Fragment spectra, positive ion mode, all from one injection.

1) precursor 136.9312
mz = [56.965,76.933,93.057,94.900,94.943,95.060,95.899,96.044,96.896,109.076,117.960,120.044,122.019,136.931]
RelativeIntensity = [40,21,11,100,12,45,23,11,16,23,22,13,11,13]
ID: Losses from the precursor: HPO3 to 56.965. No confident formula. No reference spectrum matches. Retention time: 16 s.

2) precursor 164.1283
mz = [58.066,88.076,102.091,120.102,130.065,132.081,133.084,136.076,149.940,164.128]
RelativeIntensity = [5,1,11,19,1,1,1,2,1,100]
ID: [M]+ of C7H18NO3, probably tris(2-hydroxyethyl)-methylazanium, C[N+](CCO)(CCO)CCO. Class: Organonitrogen compounds. Estimated probability 0.73. Retention time: 16 s.
Peaks:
164.128 C7H18NO3+ precursor
120.102 C5H14NO2+ loss of C2H4O
102.091 C5H12NO+ loss of C2H6O2
58.066 C3H8N+ loss of C4H10O3
Possible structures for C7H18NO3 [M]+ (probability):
tris(2-hydroxyethyl)-methylazanium, C[N+](CCO)(CCO)CCO: 73%
none of these: 27%

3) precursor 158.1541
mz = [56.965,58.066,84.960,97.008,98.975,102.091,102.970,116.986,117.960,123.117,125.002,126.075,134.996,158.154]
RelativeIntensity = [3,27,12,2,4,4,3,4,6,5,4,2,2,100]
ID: C9H20NO+; most likely C9H19NO as [M+H]+. No structure assigned. Retention time: 16 s.

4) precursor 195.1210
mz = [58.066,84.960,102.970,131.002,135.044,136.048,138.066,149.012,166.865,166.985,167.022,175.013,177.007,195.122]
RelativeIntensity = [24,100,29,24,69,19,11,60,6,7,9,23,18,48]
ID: Low-mass fragments fit 58.066 C3H8N+. No confident formula. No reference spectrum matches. Retention time: 17 s.

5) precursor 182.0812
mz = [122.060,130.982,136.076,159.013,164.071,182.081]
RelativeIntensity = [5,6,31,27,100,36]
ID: Tentatively CCNc1c(O)cccc1C(=O)O (C9H11NO3, [M+H]+). Estimated probability 0.68. Retention time: 21 s.
Peaks:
182.081 C9H12NO3+ precursor
164.071 C9H10NO2+ loss of H2O
136.076 C8H10NO+ loss of CH2O2
122.060 C7H8NO+ loss of C2H4O2
Possible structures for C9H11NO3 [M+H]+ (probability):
CCNc1c(O)cccc1C(=O)O: 68%
3-(6-methoxy-2-pyridinyl)propanoic acid, COc1cccc(CCC(=O)O)n1: 3%
none of these: 29%

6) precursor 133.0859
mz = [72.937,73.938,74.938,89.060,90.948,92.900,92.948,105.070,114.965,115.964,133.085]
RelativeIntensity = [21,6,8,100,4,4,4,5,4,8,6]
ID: Tentatively Paraldehyde, CC1OC(C)OC(C)O1 (C6H12O3, [M+H]+). Estimated probability 0.56. Retention time: 30 s.
Peaks:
133.085 C6H13O3+ precursor
89.060 C4H9O2+ loss of C2H4O
Possible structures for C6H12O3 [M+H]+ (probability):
Paraldehyde, CC1OC(C)OC(C)O1: 56%
9-Crown-3, C1COCCOCCO1: 19%
none of these: 25%

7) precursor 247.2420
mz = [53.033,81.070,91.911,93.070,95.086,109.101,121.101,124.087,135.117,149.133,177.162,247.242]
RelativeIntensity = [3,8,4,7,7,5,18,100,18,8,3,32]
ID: The ion is C18H31+. Some main peaks are unassigned, so the spectrum may be mixed. Retention time: 467 s.

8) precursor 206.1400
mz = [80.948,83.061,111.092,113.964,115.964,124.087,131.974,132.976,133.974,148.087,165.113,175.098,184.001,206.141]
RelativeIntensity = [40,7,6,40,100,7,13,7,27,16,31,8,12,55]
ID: Ion formula probably C10H16N5+. This ion alone may not settle the call. Some main peaks are unassigned, so the spectrum may be mixed. Retention time: 486 s.

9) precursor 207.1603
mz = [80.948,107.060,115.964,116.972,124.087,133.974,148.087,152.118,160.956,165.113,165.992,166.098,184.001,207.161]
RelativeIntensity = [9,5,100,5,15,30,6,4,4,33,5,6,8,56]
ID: Losses from the precursor: C3H6 to 165.113. Low-mass fragments fit 165.113 C8H13N4+, 148.087 C8H10N3+, 124.087 C6H10N3+. No confident formula. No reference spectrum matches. Retention time: 516 s.

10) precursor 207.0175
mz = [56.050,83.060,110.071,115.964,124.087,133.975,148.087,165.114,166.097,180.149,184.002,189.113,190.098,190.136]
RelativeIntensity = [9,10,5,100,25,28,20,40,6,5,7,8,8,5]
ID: Low-mass fragments fit 83.060 C4H7N2+, 56.050 C3H6N+. No confident formula. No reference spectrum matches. Retention time: 527 s.

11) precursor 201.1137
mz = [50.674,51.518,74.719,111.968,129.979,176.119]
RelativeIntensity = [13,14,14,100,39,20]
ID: Ion formula probably C11H13N4+. This ion alone may not settle the call. Some main peaks are unassigned, so the spectrum may be mixed. Retention time: 531 s.

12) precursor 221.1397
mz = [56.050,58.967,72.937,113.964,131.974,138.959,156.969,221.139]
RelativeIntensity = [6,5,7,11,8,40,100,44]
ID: Reads as inorganic or metal-containing ion. Estimated probability 0.80. Retention time: 549 s.

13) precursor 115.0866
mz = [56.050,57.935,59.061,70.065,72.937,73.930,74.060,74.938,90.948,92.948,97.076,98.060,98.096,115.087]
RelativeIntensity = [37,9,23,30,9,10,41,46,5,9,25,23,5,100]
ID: The ion is C5H11N2O+. Estimated probability 1.00. Retention time: 550 s.
Peaks:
115.087 C5H11N2O+ precursor
98.060 C5H8NO+ loss of NH3
97.076 C5H9N2+ loss of H2O
74.060 C3H8NO+ loss of C2H3N
70.065 C4H8N+ loss of CH3NO
59.061 C2H7N2+ loss of C3H4O
56.050 C3H6N+ loss of C2H5NO

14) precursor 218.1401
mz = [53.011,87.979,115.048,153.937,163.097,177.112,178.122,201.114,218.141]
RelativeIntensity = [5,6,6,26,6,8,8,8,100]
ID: Ion formula probably C11H16N5+. This ion alone may not settle the call. Retention time: 551 s.

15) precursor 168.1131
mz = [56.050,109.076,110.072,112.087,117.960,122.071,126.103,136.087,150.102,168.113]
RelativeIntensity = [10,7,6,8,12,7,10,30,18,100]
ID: C8H14N3O+; most likely C8H13N3O as [M+H]+. No structure assigned. Estimated probability 0.70. Retention time: 661 s.
Peaks:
168.113 C8H14N3O+ precursor
150.102 C8H12N3+ loss of H2O
136.087 C7H10N3+ loss of CH4O
126.103 C6H12N3+ loss of C2H2O
122.071 C6H8N3+ loss of C2H6O
112.087 C5H10N3+ loss of C3H4O
110.072 C5H8N3+ loss of C3H6O
109.076 C6H9N2+ loss of C2H5NO
56.050 C3H6N+ loss of C5H8N2O
Possible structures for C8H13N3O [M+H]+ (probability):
CC(=O)N(C)CCc1c[nH]cn1 (in silico): 16%
N-[2-(1H-imidazol-5-yl)ethyl]propanamide, CCC(=O)NCCc1cnc[nH]1 (in silico): 3%
none of these: 81%

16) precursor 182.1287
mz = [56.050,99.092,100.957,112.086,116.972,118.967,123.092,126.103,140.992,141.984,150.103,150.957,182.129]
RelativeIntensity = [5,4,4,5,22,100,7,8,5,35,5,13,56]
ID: Low-mass fragments fit 150.103 C8H12N3+, 126.103 C6H12N3+, 123.092 C7H11N2+, 56.050 C3H6N+. No confident formula. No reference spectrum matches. Retention time: 702 s.

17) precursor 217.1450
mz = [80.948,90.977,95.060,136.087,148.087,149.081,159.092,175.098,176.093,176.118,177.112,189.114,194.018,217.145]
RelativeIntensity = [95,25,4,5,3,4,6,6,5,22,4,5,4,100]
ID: Ion formula probably C12H17N4+. This ion alone may not settle the call. Retention time: 709 s.

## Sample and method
Mass spectrometer: Q Exactive
Study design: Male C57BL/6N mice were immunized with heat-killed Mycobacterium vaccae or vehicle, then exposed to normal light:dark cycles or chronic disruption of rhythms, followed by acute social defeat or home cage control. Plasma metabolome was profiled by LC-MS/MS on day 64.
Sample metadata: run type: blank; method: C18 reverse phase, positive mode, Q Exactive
Data set: ONR Primary - plasma
Keywords: GNPS, sleep, metabolomics
